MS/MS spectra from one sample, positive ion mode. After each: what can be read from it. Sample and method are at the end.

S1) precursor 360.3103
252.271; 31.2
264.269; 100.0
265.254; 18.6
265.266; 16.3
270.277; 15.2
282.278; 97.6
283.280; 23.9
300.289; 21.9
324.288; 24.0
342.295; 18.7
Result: Precursor loses 2 H2O to 324.288, C2H4O2 to 300.289. Best ion formula, uncertain: C20H42NO4+. A better scan would help confirm this. RT = 6.7 min

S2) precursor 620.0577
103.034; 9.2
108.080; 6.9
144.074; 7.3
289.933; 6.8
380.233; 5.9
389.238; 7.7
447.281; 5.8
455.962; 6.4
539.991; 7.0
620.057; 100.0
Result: Likely inorganic or metal-containing ion. A better scan would help confirm this. RT = 9.2 min

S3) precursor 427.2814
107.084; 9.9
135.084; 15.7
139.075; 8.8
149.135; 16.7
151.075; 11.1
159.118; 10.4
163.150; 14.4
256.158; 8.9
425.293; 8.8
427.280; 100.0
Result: Composition C25H40NaO4+; not identified further. This ion alone may not settle the call. RT = 6.6 min

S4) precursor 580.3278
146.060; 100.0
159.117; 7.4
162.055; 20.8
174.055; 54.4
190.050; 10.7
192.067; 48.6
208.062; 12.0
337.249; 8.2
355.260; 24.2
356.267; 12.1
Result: Low-mass fragments fit 159.117 C12H15+. Formula candidates: C29H51NNaO7S+ (score 0.20, explains 93%). RT = 5.9 min

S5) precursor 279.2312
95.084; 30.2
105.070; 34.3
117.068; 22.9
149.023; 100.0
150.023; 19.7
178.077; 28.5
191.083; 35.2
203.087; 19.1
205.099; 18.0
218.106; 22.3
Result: Composition C18H31O2+; not identified further. A better scan would help confirm this. Some main peaks are unassigned, so the spectrum may be mixed. RT = 7.7 min

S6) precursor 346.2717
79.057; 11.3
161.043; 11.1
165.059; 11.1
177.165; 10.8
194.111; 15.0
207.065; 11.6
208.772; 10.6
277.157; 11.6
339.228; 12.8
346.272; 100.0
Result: Best ion formula, uncertain: C20H37NNaO2+. A better scan would help confirm this. RT = 7.2 min

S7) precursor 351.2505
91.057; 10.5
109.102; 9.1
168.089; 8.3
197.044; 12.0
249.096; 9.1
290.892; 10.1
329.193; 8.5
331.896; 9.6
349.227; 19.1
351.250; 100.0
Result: Composition C19H36NaO4+; not identified further. This ion alone may not settle the call. RT = 6.5 min

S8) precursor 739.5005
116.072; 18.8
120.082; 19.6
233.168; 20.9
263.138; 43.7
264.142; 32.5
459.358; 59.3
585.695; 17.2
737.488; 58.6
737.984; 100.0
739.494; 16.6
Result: No confident match or formula. RT = 7.8 min

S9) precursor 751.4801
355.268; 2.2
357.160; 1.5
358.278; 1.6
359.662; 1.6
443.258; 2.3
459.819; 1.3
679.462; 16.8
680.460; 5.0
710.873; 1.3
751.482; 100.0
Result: Best ion formula, uncertain: C36H72NaO14+. This ion alone may not settle the call. RT = 6.2 min

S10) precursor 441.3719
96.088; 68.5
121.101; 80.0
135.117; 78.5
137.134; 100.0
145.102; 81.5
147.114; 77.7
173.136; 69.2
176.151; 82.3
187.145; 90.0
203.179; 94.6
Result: Peaks explained: 203.179 C15H23+, 145.102 C11H13+, 135.117 C10H15+, 121.101 C9H13+. Composition C30H49O2+; not identified further. Some main peaks are unassigned, so the spectrum may be mixed. RT = 7.4 min

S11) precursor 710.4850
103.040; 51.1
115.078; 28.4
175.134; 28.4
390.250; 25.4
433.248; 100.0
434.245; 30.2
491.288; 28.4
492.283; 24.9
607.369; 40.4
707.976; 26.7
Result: Formula candidates: C39H68NO10+ (score 0.21, explains 81%). RT = 8.5 min

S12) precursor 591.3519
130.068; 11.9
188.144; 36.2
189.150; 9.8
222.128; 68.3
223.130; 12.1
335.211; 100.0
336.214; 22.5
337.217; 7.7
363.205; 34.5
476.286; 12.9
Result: Best ion formula, uncertain: C34H47N4O5+. RT = 6.3 min

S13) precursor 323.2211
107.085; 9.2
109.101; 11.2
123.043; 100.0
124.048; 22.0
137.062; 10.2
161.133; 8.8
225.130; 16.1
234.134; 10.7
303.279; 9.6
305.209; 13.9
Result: Precursor loses H2O to 305.209. Fragment formulas: 305.209 C19H29O3+, 161.133 C12H17+, 123.043 C7H7O2+, 109.101 C8H13+, 107.085 C8H11+. Ion C19H31O4+, likely [M+H]+ of C19H30O4; structure open. RT = 6.0 min.
Possible structures for C19H30O4 [M+H]+ (probability): 0.15 1-(3,5-dihydroxyphenyl)-12-hydroxytridecan-2-one, CC(O)CCCCCCCCCC(=O)Cc1cc(O)cc(O)c1; 0.04 13-(3,5-dihydroxyphenyl)-12-hydroxytridecan-6-one, CCCCCC(=O)CCCCCC(O)Cc1cc(O)cc(O)c1; 0.81 not listed

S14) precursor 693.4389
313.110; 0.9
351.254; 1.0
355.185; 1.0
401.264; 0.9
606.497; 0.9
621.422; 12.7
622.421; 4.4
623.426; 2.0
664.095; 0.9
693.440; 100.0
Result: Best ion formula, uncertain: C33H66NaO13+. This ion alone may not settle the call. RT = 5.9 min

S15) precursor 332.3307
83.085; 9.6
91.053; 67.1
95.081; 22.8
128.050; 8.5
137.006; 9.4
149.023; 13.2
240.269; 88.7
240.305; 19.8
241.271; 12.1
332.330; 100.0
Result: [M]+ of C23H42N; a weak lead is Benzyl-dimethyl-tetradecylammonium, CCCCCCCCCCCCCC[N+](C)(C)Cc1ccccc1 or something close to it. Class: Benzene and substituted derivatives. RT = 6.9 min.
Possible structures (probability): 0.58 Benzyl-dimethyl-tetradecylammonium, CCCCCCCCCCCCCC[N+](C)(C)Cc1ccccc1 as [M]+; 0.08 Piptamine(antibiotic), CCCCCCCCCCCCCCCN(C)Cc1ccccc1 as [M+H]+; 0.06 N-benzylhexadecan-1-amine, CCCCCCCCCCCCCCCCNCc1ccccc1 as [M+H]+; 0.28 not listed

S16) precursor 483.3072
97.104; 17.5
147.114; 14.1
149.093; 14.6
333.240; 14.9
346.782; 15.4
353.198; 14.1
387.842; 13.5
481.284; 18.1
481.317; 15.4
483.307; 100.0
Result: Best ion formula, uncertain: C30H43O5+. This spectrum alone may not be enough to confirm it. Some main peaks are unassigned, so the spectrum may be mixed. RT = 6.6 min

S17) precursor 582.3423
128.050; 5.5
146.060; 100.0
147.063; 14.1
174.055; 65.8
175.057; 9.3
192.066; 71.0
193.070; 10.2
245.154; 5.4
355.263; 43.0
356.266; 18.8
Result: Ion C34H48NO7+, likely [M+H]+ of C34H47NO7; structure open. Class: Steroids and steroid derivatives. A better scan would help confirm this. RT = 6.2 min.
Possible structures for C34H47NO7 [M+H]+ (probability): 0.15 CC(CCC(=O)O)C1CCC2C3C(O)CC4CC(OC(=O)CC5C(=O)Nc6ccccc65)CCC4(C)C3CC(O)C12C (in silico); 0.85 not listed

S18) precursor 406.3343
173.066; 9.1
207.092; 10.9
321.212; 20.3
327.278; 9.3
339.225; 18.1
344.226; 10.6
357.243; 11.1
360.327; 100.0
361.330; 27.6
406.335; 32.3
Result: Precursor loses CH2O2 to 360.327. Composition C25H44NO3+; not identified further. A better scan would help confirm this. RT = 8.5 min

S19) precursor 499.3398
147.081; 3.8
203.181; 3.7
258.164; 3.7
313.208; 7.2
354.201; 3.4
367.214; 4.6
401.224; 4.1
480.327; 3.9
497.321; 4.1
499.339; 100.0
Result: Best ion formula, uncertain: C29H48NaO5+. A better scan would help confirm this. RT = 5.9 min

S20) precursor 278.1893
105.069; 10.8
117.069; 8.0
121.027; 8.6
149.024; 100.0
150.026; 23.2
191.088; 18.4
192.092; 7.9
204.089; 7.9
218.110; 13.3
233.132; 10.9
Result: Precursor loses C2H7N to 233.132. Assigned ions: 233.132 C18H17+, 105.069 C8H9+. Best ion formula, uncertain: C20H24N+. Some main peaks are unassigned, so the spectrum may be mixed. RT = 7.1 min

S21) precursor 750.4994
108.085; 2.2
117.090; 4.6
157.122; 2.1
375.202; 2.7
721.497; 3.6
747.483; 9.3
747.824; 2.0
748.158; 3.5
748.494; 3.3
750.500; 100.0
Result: Unknown. RT = 8.7 min

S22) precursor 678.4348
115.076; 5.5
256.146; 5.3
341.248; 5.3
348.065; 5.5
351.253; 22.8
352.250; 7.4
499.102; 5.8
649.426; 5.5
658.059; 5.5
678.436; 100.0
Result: Low-mass fragments fit 115.076 C6H11O2+. Formula candidates: C34H65NO10P+ (score 0.14, explains 58%). RT = 7.9 min

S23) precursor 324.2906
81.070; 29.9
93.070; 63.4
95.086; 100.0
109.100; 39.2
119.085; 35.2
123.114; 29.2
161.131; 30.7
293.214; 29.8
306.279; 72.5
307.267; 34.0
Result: Precursor loses H2O to 306.279. Fragments: 306.279 C20H36NO+, 95.086 C7H11+. Ion C20H38NO2+, likely [M+H]+ of C20H37NO2; structure open. RT = 7.2 min

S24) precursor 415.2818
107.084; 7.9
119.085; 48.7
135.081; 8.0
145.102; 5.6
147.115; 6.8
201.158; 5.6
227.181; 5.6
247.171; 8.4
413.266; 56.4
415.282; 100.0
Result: Ion C24H40NaO4+, likely [M+Na]+ of C24H40O4; structure open. Class: Steroids and steroid derivatives. RT = 6.1 min.
Possible structures for C24H40O4 [M+Na]+ (probability): 0.07 CC(CCC(=O)O)C1CCC2C3CCC4CC(O)CCC4(C)C3C(O)CC12C; 0.06 Isodeoxycholic acid, CC(CCC(=O)O)C1CCC2C3C(O)CC4CCCCC4(C)C3CC(O)C12C; 0.06 Deoxycholic acid, CC(CCC(=O)O)C1CCC2C3CCC4CC(O)CCC4(C)C3CC(O)C12C; 0.04 CC(CCC(=O)O)C1CC(O)C2C3CCC4CC(O)CCC4(C)C3CCC12C; 0.04 Avideoxycholic acid, CC(CCC(=O)O)C1C(O)CC2C3CCC4CC(O)CCC4(C)C3CCC21C; 0.73 not listed

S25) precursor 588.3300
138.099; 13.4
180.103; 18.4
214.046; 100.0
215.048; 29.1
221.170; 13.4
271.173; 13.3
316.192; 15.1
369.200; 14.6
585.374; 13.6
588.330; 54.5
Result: Ion C34H47NNaO6+, likely [M+Na]+ of C34H47NO6; structure open. This ion alone may not settle the call. RT = 6.9 min

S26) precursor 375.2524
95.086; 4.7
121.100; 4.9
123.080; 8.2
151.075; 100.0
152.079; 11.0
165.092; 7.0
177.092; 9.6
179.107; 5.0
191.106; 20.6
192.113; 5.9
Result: Peaks explained: 191.106 C12H15O2+, 151.075 C9H11O2+. [M+H]+ of C23H34O4; best candidate, uncertain: CC(=CCCC1(C)CCc2cc(O)c(C)c(C)c2O1)CCCC(C)C(=O)O. RT = 6.8 min.
Possible structures for C23H34O4 [M+H]+ (probability): 0.56 CC(=CCCC1(C)CCc2cc(O)c(C)c(C)c2O1)CCCC(C)C(=O)O; 0.44 not listed

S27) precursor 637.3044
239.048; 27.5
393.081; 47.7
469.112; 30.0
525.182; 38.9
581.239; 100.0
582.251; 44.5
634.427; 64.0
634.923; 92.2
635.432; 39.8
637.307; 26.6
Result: Precursor loses C4H8 to 581.239. RT = 8.3 min

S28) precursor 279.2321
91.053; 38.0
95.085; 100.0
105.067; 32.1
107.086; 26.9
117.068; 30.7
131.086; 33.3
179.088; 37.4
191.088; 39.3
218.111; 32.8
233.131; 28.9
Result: Main product ions: 95.085 C7H11+, 91.053 C7H7+. Composition C18H31O2+; not identified further. Some main peaks are unassigned, so the spectrum may be mixed. RT = 6.6 min

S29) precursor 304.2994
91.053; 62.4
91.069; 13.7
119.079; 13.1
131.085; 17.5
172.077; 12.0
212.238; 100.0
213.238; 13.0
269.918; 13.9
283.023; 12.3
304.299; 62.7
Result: Fragment formulas: 212.238 C14H30N+, 91.053 C7H7+. Composition C21H38N+; not identified further. Some main peaks are unassigned, so the spectrum may be mixed. RT = 6.4 min

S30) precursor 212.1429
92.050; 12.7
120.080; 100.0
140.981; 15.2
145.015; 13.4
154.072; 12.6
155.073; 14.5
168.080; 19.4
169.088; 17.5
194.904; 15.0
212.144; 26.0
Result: Main product ions: 168.080 C12H10N+, 120.080 C8H10N+. Ion C15H18N+, likely [M+H]+ of C15H17N; structure open. Some main peaks are unassigned, so the spectrum may be mixed. RT = 7.0 min

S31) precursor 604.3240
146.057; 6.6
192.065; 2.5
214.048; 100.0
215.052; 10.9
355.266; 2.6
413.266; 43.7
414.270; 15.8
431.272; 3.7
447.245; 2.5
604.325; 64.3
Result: Best ion formula, uncertain: C34H47NNaO7+. RT = 6.2 min.
Possible structures for C34H47NO7 [M+Na]+ (probability): 0.23 CC(CCC(=O)O)C1CCC2C3C(O)CC4CC(OC(=O)CC5C(=O)Nc6ccccc65)CCC4(C)C3CC(O)C12C (in silico); 0.77 not listed

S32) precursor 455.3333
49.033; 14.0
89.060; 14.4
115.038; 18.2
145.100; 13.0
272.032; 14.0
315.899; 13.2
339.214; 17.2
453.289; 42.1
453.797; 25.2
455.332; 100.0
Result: Best ion formula, uncertain: C24H48NaO6+. A better scan would help confirm this. RT = 7.3 min

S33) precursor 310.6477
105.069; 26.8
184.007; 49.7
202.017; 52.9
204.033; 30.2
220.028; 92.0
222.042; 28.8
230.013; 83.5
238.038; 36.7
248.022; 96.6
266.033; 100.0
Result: No confident match or formula. RT = 6.2 min

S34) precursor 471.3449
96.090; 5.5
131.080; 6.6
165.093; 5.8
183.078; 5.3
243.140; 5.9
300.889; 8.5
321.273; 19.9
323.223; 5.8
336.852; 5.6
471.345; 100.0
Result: Best ion formula, uncertain: C30H47O4+. A better scan would help confirm this. RT = 7.8 min

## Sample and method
Species: Mus musculus
Mass spectrometer: maXis
Study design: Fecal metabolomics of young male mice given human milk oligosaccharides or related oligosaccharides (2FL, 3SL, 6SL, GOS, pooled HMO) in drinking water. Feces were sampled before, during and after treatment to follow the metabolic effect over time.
Method: C18 reverse phase, positive ESI LC-MS/MS
Time: d1 before treatment
Treatment stage: Pre-treatment
Treatment: 3SL in drinking water
Material: feces
